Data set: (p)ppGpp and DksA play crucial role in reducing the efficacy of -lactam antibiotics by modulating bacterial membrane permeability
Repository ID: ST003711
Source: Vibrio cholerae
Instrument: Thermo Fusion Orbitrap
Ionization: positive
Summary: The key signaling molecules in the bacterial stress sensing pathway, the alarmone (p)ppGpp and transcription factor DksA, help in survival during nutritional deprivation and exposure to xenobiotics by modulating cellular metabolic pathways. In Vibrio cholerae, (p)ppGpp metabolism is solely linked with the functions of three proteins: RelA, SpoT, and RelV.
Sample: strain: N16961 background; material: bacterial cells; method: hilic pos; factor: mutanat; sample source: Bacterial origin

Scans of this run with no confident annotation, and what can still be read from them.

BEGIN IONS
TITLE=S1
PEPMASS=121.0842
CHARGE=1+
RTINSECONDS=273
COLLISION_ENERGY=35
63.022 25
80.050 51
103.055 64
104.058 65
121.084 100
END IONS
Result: The ion is C8H10N+. The selected precursor is its M+1 isotope peak. (p = 0.98)

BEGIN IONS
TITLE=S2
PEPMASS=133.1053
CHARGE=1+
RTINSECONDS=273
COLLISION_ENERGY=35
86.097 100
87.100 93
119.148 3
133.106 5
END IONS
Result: Ion C6H14NO2+, likely [M+H]+ of C6H13NO2; structure open. The selected precursor is its M+1 isotope peak. (p = 0.92)

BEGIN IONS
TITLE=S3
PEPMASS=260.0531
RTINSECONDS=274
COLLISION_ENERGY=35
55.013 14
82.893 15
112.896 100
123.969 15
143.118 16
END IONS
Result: Ion formula probably C6H15NO8P+. Much of the strong signal is not assigned to this ion.

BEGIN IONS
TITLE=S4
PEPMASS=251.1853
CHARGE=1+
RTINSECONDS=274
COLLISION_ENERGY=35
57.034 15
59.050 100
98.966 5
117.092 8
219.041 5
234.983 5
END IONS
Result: [M+H]+ of C12H26O5; a weak lead is Tetrapropylene glycol, CC(O)COC(C)COC(C)COC(C)CO or something close to it. (p = 0.51).
Peaks: 117.092 C6H13O2+ | 59.050 C3H7O+ | 57.034 C3H5O+
Candidates for C12H26O5 [M+H]+, with the chance of each: Tetrapropylene glycol, CC(O)COC(C)COC(C)COC(C)CO: 0.38 | CC(O)COCC(C)OC(C)COCC(C)O: 0.07 | 1-[2-[2-(2-hydroxypropoxy)propoxy]propoxy]propan-2-ol, CC(O)COCC(C)OCC(C)OCC(C)O: 0.06 | 3-[3-[3-(3-hydroxypropoxy)propoxy]propoxy]propan-1-ol, OCCCOCCCOCCCOCCCO: 0.04 | none of these: 0.45

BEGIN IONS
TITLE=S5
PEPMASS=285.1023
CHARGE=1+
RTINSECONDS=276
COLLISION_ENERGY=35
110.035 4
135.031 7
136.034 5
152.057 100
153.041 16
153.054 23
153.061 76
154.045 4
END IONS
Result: Ion C10H14N5O5+, likely [M+H]+ of C10H13N5O5; structure open. The selected precursor is its M+1 isotope peak. (p = 0.91)

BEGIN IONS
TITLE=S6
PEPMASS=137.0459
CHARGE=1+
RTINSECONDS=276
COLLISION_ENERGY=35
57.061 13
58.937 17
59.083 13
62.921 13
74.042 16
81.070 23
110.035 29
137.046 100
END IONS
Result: Ion C5H5N4O+, likely [M+H]+ of C5H4N4O; structure open. The spectrum may be mixed.

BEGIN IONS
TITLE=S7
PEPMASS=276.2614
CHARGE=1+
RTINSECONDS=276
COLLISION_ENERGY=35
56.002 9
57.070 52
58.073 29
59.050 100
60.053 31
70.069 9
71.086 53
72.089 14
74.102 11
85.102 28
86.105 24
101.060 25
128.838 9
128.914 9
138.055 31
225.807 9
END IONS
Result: Ion C16H35O3+, likely [M+H]+ of C16H34O3; structure open. The selected precursor is its M+1 isotope peak. (p = 0.92)

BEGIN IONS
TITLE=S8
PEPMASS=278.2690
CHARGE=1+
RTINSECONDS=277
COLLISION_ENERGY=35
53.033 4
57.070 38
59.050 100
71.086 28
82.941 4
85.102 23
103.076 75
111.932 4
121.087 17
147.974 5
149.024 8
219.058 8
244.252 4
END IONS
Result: [M+NH4]+ of C15H32O3; a weak lead is 1-[2-(2-methoxyethoxy)ethoxy]decane, CCCCCCCCCCOCCOCCOC or something close to it. Likely class: Organooxygen compounds. (p = 0.52).
Peaks: 121.087 C5H13O3+ | 103.076 C5H11O2+ | 85.102 C6H13+ | 71.086 C5H11+ | 59.050 C3H7O+ | 57.070 C4H9+
Candidates for C15H32O3 [M+NH4]+, with the chance of each: 1-[2-(2-methoxyethoxy)ethoxy]decane, CCCCCCCCCCOCCOCCOC: 0.52 | 2-(1-decoxypropan-2-yloxy)ethanol, CCCCCCCCCCOCC(C)OCCO: 0.04 | none of these: 0.44

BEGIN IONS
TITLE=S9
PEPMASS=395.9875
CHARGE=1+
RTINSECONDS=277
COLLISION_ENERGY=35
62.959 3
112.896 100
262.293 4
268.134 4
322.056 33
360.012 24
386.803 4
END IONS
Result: Reads as inorganic or metal-containing ion. A better scan would help confirm this. (p = 0.78)

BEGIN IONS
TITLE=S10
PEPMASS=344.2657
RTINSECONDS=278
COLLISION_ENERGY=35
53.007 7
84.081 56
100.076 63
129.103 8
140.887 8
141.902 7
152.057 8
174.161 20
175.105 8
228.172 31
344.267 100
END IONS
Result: No formula scored well. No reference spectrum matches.

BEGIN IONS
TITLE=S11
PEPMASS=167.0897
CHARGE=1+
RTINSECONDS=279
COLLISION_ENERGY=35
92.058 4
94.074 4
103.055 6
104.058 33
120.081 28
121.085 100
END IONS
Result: The ion is C9H12NO2+. The selected precursor is its M+1 isotope peak.

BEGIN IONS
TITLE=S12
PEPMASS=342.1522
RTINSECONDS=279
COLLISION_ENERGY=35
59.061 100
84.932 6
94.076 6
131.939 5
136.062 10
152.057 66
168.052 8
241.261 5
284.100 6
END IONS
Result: No formula scored well. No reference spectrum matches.

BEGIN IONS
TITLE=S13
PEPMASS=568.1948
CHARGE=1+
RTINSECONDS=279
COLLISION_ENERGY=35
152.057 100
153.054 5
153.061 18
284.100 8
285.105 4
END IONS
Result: The ion is C20H27N10O10+. The selected precursor is its M+1 isotope peak. (p = 0.91)

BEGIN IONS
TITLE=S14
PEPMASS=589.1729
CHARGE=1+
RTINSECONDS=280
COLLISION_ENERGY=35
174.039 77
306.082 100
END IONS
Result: [2M+Na]+ of C10H13N5O5; a weak lead is Guanosine, Nc1nc2c(ncn2C2OC(CO)C(O)C2O)c(=O)[nH]1 or something close to it. Another ion of the same compound would help confirm this. (p = 0.51).
Peaks: 174.039 C5H5N5NaO+

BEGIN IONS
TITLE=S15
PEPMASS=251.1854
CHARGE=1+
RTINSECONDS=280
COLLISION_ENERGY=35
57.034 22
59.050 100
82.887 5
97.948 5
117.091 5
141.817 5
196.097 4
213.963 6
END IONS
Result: [M+H]+ of C12H26O5; a weak lead is Tetrapropylene glycol, CC(O)COC(C)COC(C)COC(C)CO or something close to it. (p = 0.51).
Peaks: 117.091 C6H13O2+ | 59.050 C3H7O+ | 57.034 C3H5O+
Candidates for C12H26O5 [M+H]+, with the chance of each: Tetrapropylene glycol, CC(O)COC(C)COC(C)COC(C)CO: 0.38 | CC(O)COCC(C)OC(C)COCC(C)O: 0.07 | 1-[2-[2-(2-hydroxypropoxy)propoxy]propoxy]propan-2-ol, CC(O)COCC(C)OCC(C)OCC(C)O: 0.06 | 3-[3-[3-(3-hydroxypropoxy)propoxy]propoxy]propan-1-ol, OCCCOCCCOCCCOCCCO: 0.04 | none of these: 0.45
